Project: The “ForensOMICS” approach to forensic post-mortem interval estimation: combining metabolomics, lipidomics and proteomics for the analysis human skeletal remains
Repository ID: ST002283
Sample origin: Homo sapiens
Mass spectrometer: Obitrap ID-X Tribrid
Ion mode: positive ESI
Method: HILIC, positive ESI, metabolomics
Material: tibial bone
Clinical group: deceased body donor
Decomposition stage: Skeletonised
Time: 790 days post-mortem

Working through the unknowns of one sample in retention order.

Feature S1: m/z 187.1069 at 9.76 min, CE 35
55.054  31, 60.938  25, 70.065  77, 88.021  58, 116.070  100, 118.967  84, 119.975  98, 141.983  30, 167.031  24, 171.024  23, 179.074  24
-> C8H15N2O3+; most likely C8H14N2O3 as [M+H]+. No structure assigned. Much of the strong signal is not assigned to this ion. The spectrum may be mixed.

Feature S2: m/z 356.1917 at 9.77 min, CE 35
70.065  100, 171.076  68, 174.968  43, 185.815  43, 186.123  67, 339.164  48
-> Ion formula probably C15H26N5O5+. The spectrum may be mixed.
Annotated peaks: 339.164 C15H23N4O5+ (loss of NH3); 186.123 C8H16N3O2+; 171.076 C7H11N2O3+; 70.065 C4H8N+

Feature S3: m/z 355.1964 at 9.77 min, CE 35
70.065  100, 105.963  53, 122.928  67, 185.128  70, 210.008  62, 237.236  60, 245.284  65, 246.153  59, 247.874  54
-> The ion is C16H27N4O5+. This scan alone may not settle the call. Much of the strong signal is not assigned to this ion. The spectrum may be mixed.
